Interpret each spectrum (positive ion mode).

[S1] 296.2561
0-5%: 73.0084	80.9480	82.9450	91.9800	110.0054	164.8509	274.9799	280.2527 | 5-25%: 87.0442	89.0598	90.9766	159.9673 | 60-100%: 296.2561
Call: Best ion formula, uncertain: C16H35NNaO2+. Another ion of the same compound would help confirm this. Elutes at 4.9 min.

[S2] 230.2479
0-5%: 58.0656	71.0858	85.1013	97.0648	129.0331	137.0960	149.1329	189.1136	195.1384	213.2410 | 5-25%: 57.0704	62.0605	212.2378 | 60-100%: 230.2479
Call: Ion C14H32NO+, likely [M+H]+ of C14H31NO; structure open. Elutes at 5.0 min.
Fragment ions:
  57.0704: C4H9+
  58.0656: C3H8N+
  62.0605: C2H8NO+
  71.0858: C5H11+
  85.1013: C6H13+
  212.2378: C14H30N+ (H2O lost)
  230.2479: precursor

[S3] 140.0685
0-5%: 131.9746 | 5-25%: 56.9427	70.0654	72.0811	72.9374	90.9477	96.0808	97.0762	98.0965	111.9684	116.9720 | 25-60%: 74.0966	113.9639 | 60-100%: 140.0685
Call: Fragments with one fitting formula: 72.0811 C4H10N+, 70.0654 C4H8N+. Commonly read as 70.0654 (proline immonium), though other structures fit. Elutes at 5.0 min.

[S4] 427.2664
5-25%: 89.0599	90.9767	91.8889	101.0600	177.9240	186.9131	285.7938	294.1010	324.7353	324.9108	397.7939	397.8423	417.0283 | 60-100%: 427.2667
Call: Best ion formula, uncertain: C21H40NaO7+. Another ion of the same compound would help confirm this. Elutes at 5.0 min.

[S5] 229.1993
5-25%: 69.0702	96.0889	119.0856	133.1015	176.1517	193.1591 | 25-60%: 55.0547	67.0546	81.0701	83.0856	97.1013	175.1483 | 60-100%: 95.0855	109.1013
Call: Composition C13H26NO2+; not identified further. Likely class: Fatty Acyls. What was isolated is the M+1 isotope of that ion. Elutes at 5.1 min.

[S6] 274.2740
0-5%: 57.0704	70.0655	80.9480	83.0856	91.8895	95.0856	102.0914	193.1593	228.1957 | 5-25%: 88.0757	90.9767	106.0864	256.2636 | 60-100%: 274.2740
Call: [M+H]+ of C16H35NO2; a weak lead is Lauryldiethanolamine, CCCCCCCCCCCCN(CCO)CCO or something close to it. Elutes at 5.1 min.
Fragment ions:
  57.0704: C4H9+
  70.0655: C4H8N+
  83.0856: C6H11+
  88.0757: C4H10NO+
  95.0856: C7H11+
  102.0914: C5H12NO+
  106.0864: C4H12NO2+
  256.2636: C16H34NO+ (H2O lost)
  274.2740: precursor
Ranked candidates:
  Lauryldiethanolamine, CCCCCCCCCCCCN(CCO)CCO as [M+H]+ (0.58)
  Palmitic acid, CCCCCCCCCCCCCCCC(=O)O as [M+NH4]+ (0.33)
  none of these (0.09)

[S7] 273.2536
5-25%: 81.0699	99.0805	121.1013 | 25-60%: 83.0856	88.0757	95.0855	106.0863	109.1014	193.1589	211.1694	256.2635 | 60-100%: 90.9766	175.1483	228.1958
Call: Mass differences fit C2H7N to 228.1958. Fragments with one fitting formula: 109.1014 C8H13+, 106.0863 C4H12NO2+, 95.0855 C7H11+, 88.0757 C4H10NO+, 83.0856 C6H11+, 81.0699 C6H9+. Elutes at 5.1 min.

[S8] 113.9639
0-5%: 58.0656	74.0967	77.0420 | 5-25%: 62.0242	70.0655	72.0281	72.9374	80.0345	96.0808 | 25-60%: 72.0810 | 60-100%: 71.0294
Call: Unknown. Elutes at 5.1 min.

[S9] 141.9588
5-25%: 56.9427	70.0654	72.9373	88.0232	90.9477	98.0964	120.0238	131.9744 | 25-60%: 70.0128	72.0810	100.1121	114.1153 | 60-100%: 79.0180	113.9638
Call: Mass differences fit CO to 113.9638. Elutes at 5.1 min.

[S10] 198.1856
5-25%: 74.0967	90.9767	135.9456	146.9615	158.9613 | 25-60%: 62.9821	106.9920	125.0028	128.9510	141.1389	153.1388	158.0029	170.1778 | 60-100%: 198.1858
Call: Best ion formula, uncertain: C12H24NO+. This spectrum alone may not be enough to confirm it. Some main peaks are unassigned, so the spectrum may be mixed. Elutes at 5.1 min.

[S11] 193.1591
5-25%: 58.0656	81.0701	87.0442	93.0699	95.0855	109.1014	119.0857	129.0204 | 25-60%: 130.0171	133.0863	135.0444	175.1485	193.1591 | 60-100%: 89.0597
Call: Composition C13H21O+; not identified further. This scan alone may not settle the call. Some main peaks are unassigned, so the spectrum may be mixed. Elutes at 5.1 min.

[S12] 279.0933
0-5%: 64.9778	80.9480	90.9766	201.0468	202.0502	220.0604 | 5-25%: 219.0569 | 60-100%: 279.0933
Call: Best ion formula, uncertain: C18H16OP+. Elutes at 5.2 min.

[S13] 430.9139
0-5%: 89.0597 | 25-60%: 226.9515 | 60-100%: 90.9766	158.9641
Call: Probably not a sample metabolite as such: salt cluster ion, C6H6O12Na7+. Elutes at 5.2 min.

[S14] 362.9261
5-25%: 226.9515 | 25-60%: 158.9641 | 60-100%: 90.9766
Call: Probably not a sample metabolite as such: salt cluster ion, C5H5O10Na6+. Elutes at 5.2 min.

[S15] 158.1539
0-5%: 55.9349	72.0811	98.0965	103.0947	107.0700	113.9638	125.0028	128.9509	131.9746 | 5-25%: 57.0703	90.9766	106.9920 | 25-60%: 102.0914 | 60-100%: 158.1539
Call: Ion C9H20NO+, likely [M+H]+ of C9H19NO; structure open. Elutes at 5.2 min.
Fragment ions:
  57.0703: C4H9+
  72.0811: C4H10N+ (C5H10O lost)
  98.0965: C6H12N+ (C3H8O lost)
  102.0914: C5H12NO+ (C4H8 lost)
  158.1539: precursor
Ranked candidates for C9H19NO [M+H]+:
  N-(2-methylpropyl)pentanamide, CCCCC(=O)NCC(C)C (0.11)
  3-methyl-N-(2-methylpropyl)butanamide, CC(C)CNC(=O)CC(C)C (0.08)
  N,N-dibutylformamide, CCCCN(C=O)CCCC (0.04)
  none of these (0.77)

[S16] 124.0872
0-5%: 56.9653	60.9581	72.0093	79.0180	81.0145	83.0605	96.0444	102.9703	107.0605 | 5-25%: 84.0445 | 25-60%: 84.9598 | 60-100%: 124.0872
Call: Best ion formula, uncertain: C6H10N3+. This spectrum alone may not be enough to confirm it. Elutes at 5.3 min.

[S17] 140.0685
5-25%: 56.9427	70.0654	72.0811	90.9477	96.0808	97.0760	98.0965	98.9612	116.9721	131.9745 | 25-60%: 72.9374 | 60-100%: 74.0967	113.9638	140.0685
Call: Fragments with one fitting formula: 72.0811 C4H10N+, 70.0654 C4H8N+. Commonly read as 70.0654 (proline immonium), though other structures fit. Elutes at 5.3 min.

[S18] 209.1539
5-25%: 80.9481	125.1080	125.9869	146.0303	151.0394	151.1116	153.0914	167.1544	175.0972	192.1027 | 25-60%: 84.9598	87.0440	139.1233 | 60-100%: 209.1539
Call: Composition C13H21O2+; not identified further. This scan alone may not settle the call. Some main peaks are unassigned, so the spectrum may be mixed. Elutes at 5.3 min.

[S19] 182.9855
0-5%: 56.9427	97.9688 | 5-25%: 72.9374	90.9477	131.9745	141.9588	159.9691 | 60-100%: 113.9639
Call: Likely inorganic or metal-containing ion. Elutes at 5.4 min.

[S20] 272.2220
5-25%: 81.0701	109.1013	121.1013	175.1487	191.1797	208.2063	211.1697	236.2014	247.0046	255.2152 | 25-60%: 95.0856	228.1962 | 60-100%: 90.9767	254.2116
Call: Composition C15H30NO3+; not identified further. Elutes at 5.4 min.
Fragment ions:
  81.0701: C6H9+
  95.0856: C7H11+
  109.1013: C8H13+
  121.1013: C9H13+
  175.1487: C13H19+ (C2H11NO3 lost)
  191.1797: C14H23+ (CH7NO3 lost)
  208.2063: C14H26N+ (CH2O2 + H2O lost)
  211.1697: C13H23O2+ (C2H7NO lost)
  228.1962: C13H26NO2+ (C2H4O lost)
  236.2014: C15H26NO+ (2 H2O lost)
  254.2116: C15H28NO2+ (H2O lost)

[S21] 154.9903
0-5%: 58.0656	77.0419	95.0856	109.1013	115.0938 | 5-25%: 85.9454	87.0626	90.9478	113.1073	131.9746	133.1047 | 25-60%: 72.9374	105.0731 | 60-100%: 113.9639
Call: Probably not a sample metabolite as such: iron adduct ion, FeC4H7N2O+. Elutes at 5.4 min.

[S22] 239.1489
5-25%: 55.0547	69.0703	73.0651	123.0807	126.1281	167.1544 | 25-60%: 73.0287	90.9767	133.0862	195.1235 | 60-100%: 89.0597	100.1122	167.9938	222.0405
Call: Composition C10H23O6+; not identified further. Some main peaks are unassigned, so the spectrum may be mixed. Elutes at 5.4 min.

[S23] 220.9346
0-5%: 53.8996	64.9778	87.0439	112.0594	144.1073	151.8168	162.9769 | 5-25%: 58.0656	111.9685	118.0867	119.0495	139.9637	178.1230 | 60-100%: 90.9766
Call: Likely inorganic or metal-containing ion. Elutes at 5.4 min.

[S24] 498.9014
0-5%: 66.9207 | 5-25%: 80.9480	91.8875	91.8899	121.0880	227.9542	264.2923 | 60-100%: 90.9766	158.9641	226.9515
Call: Probably not a sample metabolite as such: salt cluster ion, C7H3O10F6Na6+. Elutes at 5.4 min.

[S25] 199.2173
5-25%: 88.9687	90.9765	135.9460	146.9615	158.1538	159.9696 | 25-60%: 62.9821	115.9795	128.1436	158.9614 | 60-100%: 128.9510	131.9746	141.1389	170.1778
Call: Fragments with one fitting formula: 141.1389 C8H17N2+, 128.1436 C8H18N+. Elutes at 5.5 min.

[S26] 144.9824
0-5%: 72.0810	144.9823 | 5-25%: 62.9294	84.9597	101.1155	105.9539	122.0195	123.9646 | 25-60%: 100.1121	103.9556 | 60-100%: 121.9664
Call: Likely inorganic or metal-containing ion. Elutes at 5.5 min.

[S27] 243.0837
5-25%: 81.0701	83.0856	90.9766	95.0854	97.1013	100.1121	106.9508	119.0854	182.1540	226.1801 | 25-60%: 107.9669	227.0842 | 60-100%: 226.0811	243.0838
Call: Ranked ion formulas (unconfirmed): C15H15OS+ (48% of fragment height). Assuming C15H15OS+: peaks explained: 119.0854 C9H11+, 95.0854 C7H11+, 81.0701 C6H9+. Elutes at 5.5 min.

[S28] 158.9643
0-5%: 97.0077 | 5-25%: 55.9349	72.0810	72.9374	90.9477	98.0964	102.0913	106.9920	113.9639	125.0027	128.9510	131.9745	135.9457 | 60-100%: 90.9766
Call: Likely inorganic or metal-containing ion. This scan alone may not settle the call. Elutes at 5.5 min.

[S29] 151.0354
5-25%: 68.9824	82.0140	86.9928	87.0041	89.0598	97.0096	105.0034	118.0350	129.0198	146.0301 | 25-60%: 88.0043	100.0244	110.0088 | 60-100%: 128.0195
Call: Probably not a sample metabolite as such: magnesium adduct ion, MgC5H7N2O2+. This scan alone may not settle the call. Elutes at 5.5 min.

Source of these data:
Instrument: Q Exactive
Study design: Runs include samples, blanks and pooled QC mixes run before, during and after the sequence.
Data set: Laboratory UC Berkeley Metabolomics
